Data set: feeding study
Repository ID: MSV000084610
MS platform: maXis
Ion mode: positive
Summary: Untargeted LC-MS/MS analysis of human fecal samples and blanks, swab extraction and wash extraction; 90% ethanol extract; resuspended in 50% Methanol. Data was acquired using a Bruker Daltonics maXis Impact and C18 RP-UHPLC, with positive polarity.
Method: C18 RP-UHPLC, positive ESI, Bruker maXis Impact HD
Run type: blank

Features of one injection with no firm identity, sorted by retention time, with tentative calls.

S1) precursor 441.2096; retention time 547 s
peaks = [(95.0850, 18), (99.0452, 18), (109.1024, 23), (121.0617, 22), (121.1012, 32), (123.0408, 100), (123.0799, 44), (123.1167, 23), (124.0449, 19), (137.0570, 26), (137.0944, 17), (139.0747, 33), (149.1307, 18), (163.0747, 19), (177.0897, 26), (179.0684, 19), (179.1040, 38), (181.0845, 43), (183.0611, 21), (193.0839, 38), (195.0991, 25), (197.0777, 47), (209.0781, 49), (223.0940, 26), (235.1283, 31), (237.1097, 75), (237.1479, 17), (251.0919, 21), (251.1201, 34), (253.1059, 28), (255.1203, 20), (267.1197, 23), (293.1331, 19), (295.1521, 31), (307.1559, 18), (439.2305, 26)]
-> By mass alone: 109.1024 C8H13+. Formula: undetermined. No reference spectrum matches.

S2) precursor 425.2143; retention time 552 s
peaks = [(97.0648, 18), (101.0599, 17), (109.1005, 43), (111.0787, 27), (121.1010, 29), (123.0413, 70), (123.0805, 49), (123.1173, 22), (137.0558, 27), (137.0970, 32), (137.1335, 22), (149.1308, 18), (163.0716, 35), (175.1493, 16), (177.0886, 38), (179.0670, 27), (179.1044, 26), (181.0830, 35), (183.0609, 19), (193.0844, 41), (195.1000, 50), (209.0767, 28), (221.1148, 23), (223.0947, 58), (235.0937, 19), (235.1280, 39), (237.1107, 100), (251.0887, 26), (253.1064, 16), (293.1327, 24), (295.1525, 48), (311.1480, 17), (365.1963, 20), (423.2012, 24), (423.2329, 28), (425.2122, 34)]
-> C20H34NaO8+; most likely C20H34O8 as [M+Na]+. No structure assigned. This scan alone may not settle the call.
Peak formulas, by exact mass: 97.0648 = C6H9O+ | 101.0599 = C5H9O2+ | 111.0787 = C5H12NaO+ | 123.1173 = C9H15+ | 137.1335 = C10H17+ | 163.0716 = C8H12NaO2+ | 175.1493 = C13H19+ | 221.1148 = C11H18NaO3+ | 235.0937 = C11H16NaO4+ | 251.0887 = C11H16NaO5+ | 425.2122 = C20H34NaO8+ (precursor)

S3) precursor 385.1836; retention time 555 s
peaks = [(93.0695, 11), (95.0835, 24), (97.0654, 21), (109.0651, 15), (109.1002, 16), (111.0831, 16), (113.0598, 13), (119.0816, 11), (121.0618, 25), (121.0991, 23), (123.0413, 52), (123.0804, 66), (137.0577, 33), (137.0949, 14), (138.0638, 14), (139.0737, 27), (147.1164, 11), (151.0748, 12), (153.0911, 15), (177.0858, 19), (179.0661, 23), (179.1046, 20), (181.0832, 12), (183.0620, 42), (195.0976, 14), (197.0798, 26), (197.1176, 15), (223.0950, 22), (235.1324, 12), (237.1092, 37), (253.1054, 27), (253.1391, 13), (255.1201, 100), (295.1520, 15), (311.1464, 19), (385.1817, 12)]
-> Neutral losses: C5H8O4 to 253.1391. Tentative formulas, best first: C17H30NaO8+ 0.08. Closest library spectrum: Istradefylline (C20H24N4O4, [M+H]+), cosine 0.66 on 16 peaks; too weak to name it.

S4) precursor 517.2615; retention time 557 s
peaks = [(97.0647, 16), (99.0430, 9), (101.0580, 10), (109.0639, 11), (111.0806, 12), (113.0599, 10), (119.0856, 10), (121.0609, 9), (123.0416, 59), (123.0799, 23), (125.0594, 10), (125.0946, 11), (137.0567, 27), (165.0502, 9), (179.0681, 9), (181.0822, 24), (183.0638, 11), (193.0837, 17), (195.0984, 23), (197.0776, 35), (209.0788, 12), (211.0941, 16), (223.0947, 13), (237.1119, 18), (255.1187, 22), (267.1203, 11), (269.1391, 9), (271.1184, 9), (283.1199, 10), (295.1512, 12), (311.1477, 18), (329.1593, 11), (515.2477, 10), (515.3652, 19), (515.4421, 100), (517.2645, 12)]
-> Formula: undetermined. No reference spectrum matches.

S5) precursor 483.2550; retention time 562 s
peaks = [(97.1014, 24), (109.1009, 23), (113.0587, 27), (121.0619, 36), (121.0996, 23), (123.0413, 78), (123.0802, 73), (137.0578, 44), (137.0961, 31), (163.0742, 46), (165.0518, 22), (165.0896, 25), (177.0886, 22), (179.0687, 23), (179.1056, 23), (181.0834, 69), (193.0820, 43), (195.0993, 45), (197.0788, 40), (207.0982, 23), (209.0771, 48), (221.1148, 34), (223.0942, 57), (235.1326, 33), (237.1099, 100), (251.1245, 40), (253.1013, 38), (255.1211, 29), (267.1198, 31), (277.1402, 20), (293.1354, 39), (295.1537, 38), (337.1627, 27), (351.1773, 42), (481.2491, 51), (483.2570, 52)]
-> By mass alone: 97.1014 C7H13+. Tentative formulas, best first: C23H40NaO9+ 0.12. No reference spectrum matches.

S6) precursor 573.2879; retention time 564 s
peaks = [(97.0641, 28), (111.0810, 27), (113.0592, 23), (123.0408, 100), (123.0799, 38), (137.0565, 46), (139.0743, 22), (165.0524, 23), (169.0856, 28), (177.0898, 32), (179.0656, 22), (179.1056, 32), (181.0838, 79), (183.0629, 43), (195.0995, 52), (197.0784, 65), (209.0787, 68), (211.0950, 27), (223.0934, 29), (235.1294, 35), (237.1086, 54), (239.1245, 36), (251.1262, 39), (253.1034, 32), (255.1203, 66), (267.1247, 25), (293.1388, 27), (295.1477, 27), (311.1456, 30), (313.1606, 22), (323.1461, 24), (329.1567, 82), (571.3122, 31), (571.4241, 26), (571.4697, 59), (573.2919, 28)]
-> Tentative formulas, best first: C26H46NaO12+ 0.09. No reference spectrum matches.

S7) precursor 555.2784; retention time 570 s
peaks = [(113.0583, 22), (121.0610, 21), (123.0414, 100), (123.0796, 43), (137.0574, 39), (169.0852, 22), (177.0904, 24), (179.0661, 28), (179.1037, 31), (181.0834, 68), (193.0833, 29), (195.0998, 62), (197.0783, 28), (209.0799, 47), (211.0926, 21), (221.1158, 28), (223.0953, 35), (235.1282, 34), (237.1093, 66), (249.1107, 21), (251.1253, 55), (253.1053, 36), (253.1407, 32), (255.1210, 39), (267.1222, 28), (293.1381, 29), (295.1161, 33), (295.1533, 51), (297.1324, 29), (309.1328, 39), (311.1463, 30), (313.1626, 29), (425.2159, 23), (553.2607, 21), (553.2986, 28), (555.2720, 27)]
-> Tentative formulas, best first: C26H44NaO11+ 0.12. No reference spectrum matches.

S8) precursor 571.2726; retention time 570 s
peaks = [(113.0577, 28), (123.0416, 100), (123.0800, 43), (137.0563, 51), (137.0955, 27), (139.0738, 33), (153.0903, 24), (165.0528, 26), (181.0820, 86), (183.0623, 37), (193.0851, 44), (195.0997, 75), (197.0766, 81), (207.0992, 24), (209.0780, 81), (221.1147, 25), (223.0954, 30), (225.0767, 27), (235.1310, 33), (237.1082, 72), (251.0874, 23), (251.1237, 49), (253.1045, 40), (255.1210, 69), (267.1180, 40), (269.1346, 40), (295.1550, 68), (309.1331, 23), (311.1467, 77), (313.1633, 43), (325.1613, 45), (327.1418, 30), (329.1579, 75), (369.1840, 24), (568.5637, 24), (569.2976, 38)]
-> Tentative formulas, best first: C26H44NaO12+ 0.12. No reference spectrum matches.

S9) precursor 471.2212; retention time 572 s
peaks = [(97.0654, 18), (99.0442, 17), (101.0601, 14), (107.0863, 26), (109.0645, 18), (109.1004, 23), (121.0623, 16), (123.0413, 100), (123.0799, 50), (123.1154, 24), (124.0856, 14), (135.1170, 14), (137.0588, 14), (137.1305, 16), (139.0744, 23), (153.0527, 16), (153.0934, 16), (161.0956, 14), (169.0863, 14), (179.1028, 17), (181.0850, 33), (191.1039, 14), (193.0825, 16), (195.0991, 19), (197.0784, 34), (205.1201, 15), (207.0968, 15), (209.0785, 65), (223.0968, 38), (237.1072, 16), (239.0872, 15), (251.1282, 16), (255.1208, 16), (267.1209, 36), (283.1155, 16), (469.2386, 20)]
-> By mass alone: 135.1170 C10H15+, 107.0863 C8H11+. Tentative formulas, best first: C21H36NaO10+ 0.14. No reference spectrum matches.

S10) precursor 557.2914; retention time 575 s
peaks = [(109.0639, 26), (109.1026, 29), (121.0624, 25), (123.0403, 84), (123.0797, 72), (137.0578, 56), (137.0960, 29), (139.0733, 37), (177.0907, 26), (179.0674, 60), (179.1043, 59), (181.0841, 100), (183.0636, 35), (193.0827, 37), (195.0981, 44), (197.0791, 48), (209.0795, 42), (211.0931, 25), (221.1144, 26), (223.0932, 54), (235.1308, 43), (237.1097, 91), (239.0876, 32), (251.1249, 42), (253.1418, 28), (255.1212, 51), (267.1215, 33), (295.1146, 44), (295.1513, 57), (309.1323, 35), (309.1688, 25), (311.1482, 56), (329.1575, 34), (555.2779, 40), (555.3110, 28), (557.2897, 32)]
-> By mass alone: 109.1026 C8H13+. Tentative formulas, best first: C26H46NaO11+ 0.10. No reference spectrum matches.

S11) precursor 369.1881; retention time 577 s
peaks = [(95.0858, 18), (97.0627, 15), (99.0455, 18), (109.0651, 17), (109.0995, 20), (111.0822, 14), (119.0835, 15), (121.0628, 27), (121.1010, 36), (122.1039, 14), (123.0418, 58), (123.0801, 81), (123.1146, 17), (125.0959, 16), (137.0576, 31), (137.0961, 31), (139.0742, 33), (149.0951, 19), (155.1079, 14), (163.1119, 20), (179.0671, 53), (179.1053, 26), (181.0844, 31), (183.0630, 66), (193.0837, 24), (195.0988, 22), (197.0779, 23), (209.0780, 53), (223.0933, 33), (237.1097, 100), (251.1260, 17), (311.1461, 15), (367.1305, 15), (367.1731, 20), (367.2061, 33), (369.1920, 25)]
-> Ion formula probably C17H30NaO7+. This scan alone may not settle the call.
Peak formulas, by exact mass: 95.0858 = C7H11+ | 97.0627 = C4H10NaO+ | 99.0455 = C5H7O2+ | 109.0651 = C7H9O+ | 111.0822 = C7H11O+ | 125.0959 = C8H13O+ | 155.1079 = C9H15O2+ | 163.1119 = C11H15O+ | 369.1920 = C17H30NaO7+ (precursor)

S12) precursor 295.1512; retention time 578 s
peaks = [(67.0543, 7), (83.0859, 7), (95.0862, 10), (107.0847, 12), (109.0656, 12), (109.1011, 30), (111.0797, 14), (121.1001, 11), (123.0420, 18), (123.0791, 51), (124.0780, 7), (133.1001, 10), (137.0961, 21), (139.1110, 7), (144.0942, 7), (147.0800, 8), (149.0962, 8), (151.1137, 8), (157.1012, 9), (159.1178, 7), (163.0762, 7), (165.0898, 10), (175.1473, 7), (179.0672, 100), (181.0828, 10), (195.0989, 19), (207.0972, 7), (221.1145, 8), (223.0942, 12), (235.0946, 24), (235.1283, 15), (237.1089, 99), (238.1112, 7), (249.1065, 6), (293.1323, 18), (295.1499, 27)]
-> Neutral losses: C6H10O5 to 133.1001. By mass alone: 95.0862 C7H11+, 83.0859 C6H11+. Tentative formulas, best first: C14H24NaO5+ 0.10; C14H22F3O3+ 0.10. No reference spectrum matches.

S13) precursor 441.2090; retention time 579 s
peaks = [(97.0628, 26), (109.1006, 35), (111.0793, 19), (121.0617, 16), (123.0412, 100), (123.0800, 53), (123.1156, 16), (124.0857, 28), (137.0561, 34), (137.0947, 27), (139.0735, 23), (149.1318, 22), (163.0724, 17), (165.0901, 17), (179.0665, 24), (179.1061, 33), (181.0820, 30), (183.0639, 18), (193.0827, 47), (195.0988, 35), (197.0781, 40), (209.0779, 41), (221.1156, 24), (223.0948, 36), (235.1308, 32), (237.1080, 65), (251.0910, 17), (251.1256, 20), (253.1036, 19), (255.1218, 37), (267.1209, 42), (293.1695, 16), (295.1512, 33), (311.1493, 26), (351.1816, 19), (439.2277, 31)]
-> Ion formula probably C20H34NaO9+. This scan alone may not settle the call.
Peak formulas, by exact mass: 97.0628 = C4H10NaO+ | 109.1006 = C8H13+ | 163.0724 = C8H12NaO2+ | 251.0910 = C11H16NaO5+ | 253.1036 = C11H18NaO5+ | 293.1695 = C15H26NaO4+

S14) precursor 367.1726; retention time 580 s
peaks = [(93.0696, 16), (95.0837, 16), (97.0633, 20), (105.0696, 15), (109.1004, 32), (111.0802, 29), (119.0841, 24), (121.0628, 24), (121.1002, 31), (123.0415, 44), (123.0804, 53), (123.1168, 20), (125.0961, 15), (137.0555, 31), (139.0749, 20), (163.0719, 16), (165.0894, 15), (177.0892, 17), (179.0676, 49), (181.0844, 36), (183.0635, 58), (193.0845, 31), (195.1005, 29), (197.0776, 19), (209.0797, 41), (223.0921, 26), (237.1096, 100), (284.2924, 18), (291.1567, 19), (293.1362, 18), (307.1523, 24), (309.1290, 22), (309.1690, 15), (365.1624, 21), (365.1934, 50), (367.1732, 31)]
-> Ion formula probably C17H28NaO7+. The call may need more than this one scan.
Peak formulas, by exact mass: 93.0696 = C7H9+ | 105.0696 = C8H9+ | 111.0802 = C7H11O+ | 123.1168 = C9H15+ | 125.0961 = C8H13O+ | 163.0719 = C8H12NaO2+ | 307.1523 = C15H24NaO5+ | 309.1290 = C14H22NaO6+ | 367.1732 = C17H28NaO7+ (precursor)

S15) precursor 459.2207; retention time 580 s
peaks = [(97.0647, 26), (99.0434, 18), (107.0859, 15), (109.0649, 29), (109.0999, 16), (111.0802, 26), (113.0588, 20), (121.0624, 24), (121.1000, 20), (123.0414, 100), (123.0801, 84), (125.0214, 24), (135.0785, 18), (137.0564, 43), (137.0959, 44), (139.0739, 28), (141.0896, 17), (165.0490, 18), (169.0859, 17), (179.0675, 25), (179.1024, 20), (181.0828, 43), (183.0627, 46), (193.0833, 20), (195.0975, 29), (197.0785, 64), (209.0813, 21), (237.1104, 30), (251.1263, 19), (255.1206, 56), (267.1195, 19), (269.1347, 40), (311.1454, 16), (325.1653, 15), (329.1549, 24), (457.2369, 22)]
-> By mass alone: 107.0859 C8H11+. Tentative formulas, best first: C20H36NaO10+ 0.12. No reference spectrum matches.

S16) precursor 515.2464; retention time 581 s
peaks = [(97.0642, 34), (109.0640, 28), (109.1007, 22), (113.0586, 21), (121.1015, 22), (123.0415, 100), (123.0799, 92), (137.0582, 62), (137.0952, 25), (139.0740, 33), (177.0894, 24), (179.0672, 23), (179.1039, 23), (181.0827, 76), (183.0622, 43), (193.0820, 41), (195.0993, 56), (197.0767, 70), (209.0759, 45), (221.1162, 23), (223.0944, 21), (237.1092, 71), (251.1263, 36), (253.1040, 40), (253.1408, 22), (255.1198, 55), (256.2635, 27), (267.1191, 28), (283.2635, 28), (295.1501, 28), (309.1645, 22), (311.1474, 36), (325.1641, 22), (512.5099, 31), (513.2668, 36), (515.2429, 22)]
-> Ion formula probably C21H35N6O9+. The call may need more than this one scan.
Peak formulas, by exact mass: 97.0642 = C6H9O+ | 109.0640 = C7H9O+ | 109.1007 = C8H13+ | 515.2429 = C21H35N6O9+ (precursor)
